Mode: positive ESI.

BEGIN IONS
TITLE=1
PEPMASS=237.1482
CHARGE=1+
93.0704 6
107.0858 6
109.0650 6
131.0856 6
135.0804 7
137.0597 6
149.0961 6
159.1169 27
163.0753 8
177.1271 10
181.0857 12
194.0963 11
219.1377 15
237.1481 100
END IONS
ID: Mass differences fit H2O to 219.1377, C4H8 to 181.0857, C2H4O2 to 177.1271. Ion C14H21O3+, likely [M+H]+ of C14H20O3; structure open. (p = 0.90). Elutes at 6.8 min.

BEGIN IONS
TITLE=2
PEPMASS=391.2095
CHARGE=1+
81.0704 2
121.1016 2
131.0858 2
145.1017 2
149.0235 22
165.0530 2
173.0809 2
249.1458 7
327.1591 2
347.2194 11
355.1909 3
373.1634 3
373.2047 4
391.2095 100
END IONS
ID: Tentative composition C20H32NaO6+. (p = 0.59). Elutes at 6.6 min.

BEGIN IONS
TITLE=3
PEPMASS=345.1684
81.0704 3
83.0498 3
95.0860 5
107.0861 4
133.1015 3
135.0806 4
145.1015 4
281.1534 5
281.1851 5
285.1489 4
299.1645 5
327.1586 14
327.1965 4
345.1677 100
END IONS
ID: Mass differences fit H2O to 327.1586, CH2O2 to 299.1645, C2H4O2 to 285.1489, CH2O2 + H2O to 281.1534. Small ions: 145.1015 C11H13+, 135.0806 C9H11O+, 133.1015 C10H13+, 107.0861 C8H11+, 95.0860 C7H11+, 83.0498 C5H7O+, 81.0704 C6H9+. No formula scored well. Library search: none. Elutes at 6.7 min.

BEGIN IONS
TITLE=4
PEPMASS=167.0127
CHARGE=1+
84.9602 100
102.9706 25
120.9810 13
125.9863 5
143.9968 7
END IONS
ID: Likely inorganic or metal-containing ion. (p = 0.80). Elutes at 6.6 min.

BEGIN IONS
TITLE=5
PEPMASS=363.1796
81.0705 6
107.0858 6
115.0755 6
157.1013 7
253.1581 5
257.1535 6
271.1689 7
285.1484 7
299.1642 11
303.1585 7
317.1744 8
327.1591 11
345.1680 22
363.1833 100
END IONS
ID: Mass differences fit 2 H2O to 327.1591, CH2O2 to 317.1744, C2H4O2 to 303.1585, CH2O2 + H2O to 299.1642. Small ions: 157.1013 C12H13+, 115.0755 C6H11O2+, 107.0858 C8H11+, 81.0705 C6H9+. No formula scored well. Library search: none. Elutes at 6.6 min.

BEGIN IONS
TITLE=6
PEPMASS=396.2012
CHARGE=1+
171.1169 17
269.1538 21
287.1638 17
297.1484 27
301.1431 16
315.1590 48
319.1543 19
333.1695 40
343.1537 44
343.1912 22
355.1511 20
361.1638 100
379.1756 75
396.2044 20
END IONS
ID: Mass differences fit NH3 to 379.1756. Fragment formulas: 379.1756 C20H27O7+, 333.1695 C19H25O5+, 319.1543 C18H23O5+, 315.1590 C19H23O4+, 297.1484 C19H21O3+, 269.1538 C18H21O2+. Ion C20H30NO7+, likely [M+NH4]+ of C20H26O7; structure open. (p = 0.94). Elutes at 6.5 min.

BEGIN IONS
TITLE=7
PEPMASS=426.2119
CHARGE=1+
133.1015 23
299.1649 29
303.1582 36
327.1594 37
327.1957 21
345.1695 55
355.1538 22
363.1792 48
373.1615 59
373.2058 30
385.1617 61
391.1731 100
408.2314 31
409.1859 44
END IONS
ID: Mass differences fit NH3 to 409.1859. Ion C21H32NO8+, likely [M+NH4]+ of C21H28O8; structure open. (p = 0.93). Elutes at 6.6 min.

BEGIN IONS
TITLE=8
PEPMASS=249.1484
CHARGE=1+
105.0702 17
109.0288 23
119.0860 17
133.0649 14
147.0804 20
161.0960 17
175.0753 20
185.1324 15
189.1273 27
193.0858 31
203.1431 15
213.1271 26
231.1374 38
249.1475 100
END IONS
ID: Mass differences fit H2O to 231.1374, 2 H2O to 213.1271, C4H8 to 193.0858, C2H4O2 to 189.1273. Small ions: 161.0960 C11H13O+, 147.0804 C10H11O+, 119.0860 C9H11+, 109.0288 C6H5O2+, 105.0702 C8H9+. No formula scored well. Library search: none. Elutes at 6.5 min.

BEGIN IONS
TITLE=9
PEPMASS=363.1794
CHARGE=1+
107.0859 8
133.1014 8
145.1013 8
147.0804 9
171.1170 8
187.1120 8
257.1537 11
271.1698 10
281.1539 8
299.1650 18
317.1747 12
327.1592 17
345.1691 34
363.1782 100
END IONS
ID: Mass differences fit H2O to 345.1691, 2 H2O to 327.1592, CH2O2 to 317.1747, CH2O2 + H2O to 299.1650. Small ions: 171.1170 C13H15+, 147.0804 C10H11O+, 145.1013 C11H13+, 133.1014 C10H13+, 107.0859 C8H11+. No formula scored well. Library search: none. Elutes at 7.0 min.

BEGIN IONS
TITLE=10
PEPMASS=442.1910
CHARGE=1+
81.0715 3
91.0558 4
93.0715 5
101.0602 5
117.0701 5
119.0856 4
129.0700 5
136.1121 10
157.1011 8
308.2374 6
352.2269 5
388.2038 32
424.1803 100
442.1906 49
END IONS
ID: Small ions: 157.1011 C12H13+, 136.1121 C9H14N+, 101.0602 C5H9O2+. No formula scored well. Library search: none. Elutes at 6.6 min.

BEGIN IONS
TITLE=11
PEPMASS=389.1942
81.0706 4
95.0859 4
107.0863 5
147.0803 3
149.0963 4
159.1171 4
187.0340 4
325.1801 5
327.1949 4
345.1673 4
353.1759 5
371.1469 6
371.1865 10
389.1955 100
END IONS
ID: Mass differences fit CH2O2 + H2O to 325.1801. Tentative composition C22H29O6+. A better scan would help confirm this. (p = 0.52). Elutes at 6.8 min.
Ranked candidates for C22H28O6 [M+H]+: 0.07 Quassin, COC1=CC(C)C2CC3OC(=O)CC4C(C)=C(OC)C(=O)C(C2(C)C1=O)C34C; 0.05 COC1=CC(C)C2CC3OC(=O)C=C4C(C)C5OCOC5C(C43C)C2(C)C1=O; 0.88 not listed

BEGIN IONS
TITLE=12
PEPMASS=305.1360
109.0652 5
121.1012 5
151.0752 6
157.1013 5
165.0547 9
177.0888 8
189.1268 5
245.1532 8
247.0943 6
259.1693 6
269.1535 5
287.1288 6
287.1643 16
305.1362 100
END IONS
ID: Ion C15H22NaO5+, likely [M+Na]+ of C15H22O5; structure open. A better scan would help confirm this. (p = 0.85). Elutes at 6.7 min.

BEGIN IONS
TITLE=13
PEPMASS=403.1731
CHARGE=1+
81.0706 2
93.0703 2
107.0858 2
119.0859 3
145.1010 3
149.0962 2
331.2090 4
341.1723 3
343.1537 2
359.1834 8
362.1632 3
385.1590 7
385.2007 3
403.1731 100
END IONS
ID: Mass differences fit CO2 to 359.1834, C2H4O2 to 343.1537. Ion C20H28NaO7+, likely [M+Na]+ of C20H28O7; structure open. A better scan would help confirm this. (p = 0.86). Elutes at 6.6 min.

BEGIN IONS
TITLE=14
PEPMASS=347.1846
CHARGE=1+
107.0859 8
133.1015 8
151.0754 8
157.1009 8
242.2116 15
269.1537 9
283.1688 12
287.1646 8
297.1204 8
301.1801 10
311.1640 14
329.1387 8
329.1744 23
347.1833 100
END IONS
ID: Mass differences fit H2O to 329.1744, 2 H2O to 311.1640, CH2O2 to 301.1801, CH2O2 + H2O to 283.1688. Small ions: 133.1015 C10H13+, 107.0859 C8H11+. No formula scored well. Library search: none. Elutes at 6.8 min.

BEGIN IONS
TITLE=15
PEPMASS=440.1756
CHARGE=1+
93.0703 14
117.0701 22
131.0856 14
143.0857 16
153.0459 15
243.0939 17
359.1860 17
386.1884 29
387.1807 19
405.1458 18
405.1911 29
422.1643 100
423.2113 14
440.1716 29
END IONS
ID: Small ions: 143.0857 C11H11+, 131.0856 C10H11+, 117.0701 C9H9+, 93.0703 C7H9+. No formula scored well. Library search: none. Elutes at 6.5 min.

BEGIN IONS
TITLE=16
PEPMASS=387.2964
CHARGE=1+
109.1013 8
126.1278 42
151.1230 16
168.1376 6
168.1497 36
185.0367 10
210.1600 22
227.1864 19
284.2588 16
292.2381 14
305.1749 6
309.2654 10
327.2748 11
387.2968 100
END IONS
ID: Small ions: 168.1497 C9H18N3+, 151.1230 C9H15N2+, 126.1278 C8H16N+, 109.1013 C8H13+. Formula candidates: C19H39N4O4+ 0.24. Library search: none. Elutes at 6.8 min.

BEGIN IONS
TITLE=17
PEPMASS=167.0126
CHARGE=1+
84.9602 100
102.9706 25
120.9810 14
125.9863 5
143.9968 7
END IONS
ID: Likely inorganic or metal-containing ion. (p = 0.80). Elutes at 6.8 min.

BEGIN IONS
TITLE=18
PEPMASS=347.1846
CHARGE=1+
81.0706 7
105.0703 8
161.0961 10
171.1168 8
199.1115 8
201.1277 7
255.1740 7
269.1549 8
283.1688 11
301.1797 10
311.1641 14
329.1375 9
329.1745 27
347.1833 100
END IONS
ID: Mass differences fit H2O to 329.1745, 2 H2O to 311.1641, CH2O2 to 301.1797, CH2O2 + H2O to 283.1688. Small ions: 171.1168 C13H15+, 161.0961 C11H13O+, 105.0703 C8H9+. No formula scored well. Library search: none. Elutes at 6.7 min.

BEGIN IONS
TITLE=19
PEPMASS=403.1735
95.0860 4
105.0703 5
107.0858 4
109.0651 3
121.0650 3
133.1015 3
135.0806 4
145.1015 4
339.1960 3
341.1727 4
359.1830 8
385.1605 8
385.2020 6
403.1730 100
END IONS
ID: Fragment formulas: 359.1830 C19H28NaO5+, 341.1727 C19H26NaO4+, 145.1015 C11H13+, 135.0806 C9H11O+, 105.0703 C8H9+, 95.0860 C7H11+. Ion C20H28NaO7+, likely [M+Na]+ of C20H28O7; structure open. (p = 0.76). Elutes at 6.7 min.

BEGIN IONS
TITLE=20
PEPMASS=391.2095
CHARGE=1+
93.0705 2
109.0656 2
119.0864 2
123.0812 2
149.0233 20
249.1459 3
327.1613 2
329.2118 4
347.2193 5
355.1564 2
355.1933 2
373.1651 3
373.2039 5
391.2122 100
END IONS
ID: Ion C20H32NaO6+, likely [M+Na]+ of C20H32O6; structure open. This ion alone may not settle the call. (p = 0.84). Elutes at 6.5 min.

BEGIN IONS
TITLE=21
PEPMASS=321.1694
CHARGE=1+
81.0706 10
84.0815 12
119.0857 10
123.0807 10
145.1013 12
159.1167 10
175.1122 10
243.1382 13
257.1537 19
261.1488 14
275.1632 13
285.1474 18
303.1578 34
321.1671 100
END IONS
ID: Mass differences fit C2H4O2 to 261.1488, CH2O2 + H2O to 257.1537, C6H10O4 to 175.1122, C6H10O5 to 159.1167. Small ions: 159.1167 C12H15+, 145.1013 C11H13+, 123.0807 C8H11O+, 119.0857 C9H11+. No formula scored well. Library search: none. Elutes at 6.8 min.

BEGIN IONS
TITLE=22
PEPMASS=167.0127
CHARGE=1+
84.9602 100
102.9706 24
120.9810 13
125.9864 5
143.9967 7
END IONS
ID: Likely inorganic or metal-containing ion. (p = 0.80). Elutes at 6.9 min.

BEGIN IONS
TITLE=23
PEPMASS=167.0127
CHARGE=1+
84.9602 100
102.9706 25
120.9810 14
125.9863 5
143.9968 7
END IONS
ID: Likely inorganic or metal-containing ion. (p = 0.80). Elutes at 6.5 min.

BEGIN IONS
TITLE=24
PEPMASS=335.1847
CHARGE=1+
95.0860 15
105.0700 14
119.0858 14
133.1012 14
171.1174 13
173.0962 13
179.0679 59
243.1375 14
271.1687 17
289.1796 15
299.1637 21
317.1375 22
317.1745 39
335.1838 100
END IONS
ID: Mass differences fit H2O to 317.1745, 2 H2O to 299.1637, CH2O2 to 289.1796, CH2O2 + H2O to 271.1687. Small ions: 171.1174 C13H15+, 133.1012 C10H13+, 119.0858 C9H11+, 105.0700 C8H9+, 95.0860 C7H11+. No formula scored well. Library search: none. Elutes at 6.8 min.

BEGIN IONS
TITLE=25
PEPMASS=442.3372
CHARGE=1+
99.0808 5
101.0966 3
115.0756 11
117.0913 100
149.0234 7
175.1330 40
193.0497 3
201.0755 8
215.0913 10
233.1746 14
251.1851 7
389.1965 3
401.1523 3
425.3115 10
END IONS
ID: Likely PPG (7), CC(O)COC(C)COC(C)COC(C)COC(C)COC(C)COC(C)CO (C21H44O8, [M+NH4]+). Likely class: Organooxygen compounds. (p = 0.73). Elutes at 7.0 min.
Ranked candidates for C21H44O8 [M+NH4]+: 0.73 PPG (7), CC(O)COC(C)COC(C)COC(C)COC(C)COC(C)COC(C)CO; 0.04 CC(O)COCC(C)OCC(C)OCC(C)OCC(C)OCC(C)OCC(C)O; 0.23 not listed

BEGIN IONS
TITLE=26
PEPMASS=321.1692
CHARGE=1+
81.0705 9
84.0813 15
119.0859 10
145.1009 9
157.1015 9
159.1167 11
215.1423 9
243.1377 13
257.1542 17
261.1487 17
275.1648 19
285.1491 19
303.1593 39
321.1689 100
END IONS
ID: Mass differences fit H2O to 303.1593, 2 H2O to 285.1491, CH2O2 to 275.1648, CH2O2 + H2O to 257.1542. Small ions: 159.1167 C12H15+, 157.1015 C12H13+, 119.0859 C9H11+, 84.0813 C5H10N+, 81.0705 C6H9+. No formula scored well. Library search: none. Elutes at 6.5 min.

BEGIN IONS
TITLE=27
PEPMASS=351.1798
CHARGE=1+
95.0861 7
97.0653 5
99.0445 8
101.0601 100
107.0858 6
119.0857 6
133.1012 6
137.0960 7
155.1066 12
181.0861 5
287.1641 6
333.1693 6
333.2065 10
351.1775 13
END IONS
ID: Ion C19H27O6+, likely [M+H]+ of C19H26O6; structure open. A better scan would help confirm this. (p = 0.87). Elutes at 7.0 min.

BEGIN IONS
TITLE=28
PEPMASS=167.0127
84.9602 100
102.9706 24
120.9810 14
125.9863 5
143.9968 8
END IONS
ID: Likely inorganic or metal-containing ion. (p = 0.80). Elutes at 6.7 min.

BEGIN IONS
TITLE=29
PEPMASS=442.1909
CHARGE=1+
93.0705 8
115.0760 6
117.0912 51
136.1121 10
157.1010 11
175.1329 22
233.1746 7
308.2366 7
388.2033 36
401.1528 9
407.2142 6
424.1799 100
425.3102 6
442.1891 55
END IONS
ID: Small ions: 157.1010 C12H13+, 136.1121 C9H14N+, 117.0912 C6H13O2+, 115.0760 C6H11O2+, 93.0705 C7H9+. No formula scored well. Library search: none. Elutes at 6.8 min.

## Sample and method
Source given for the study: environmental samples
MS platform: Q Exactive
Preparation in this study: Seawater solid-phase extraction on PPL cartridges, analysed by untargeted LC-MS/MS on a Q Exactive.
Extract: PPL solid-phase extraction
Material: coastal sea water DOM
Dataset: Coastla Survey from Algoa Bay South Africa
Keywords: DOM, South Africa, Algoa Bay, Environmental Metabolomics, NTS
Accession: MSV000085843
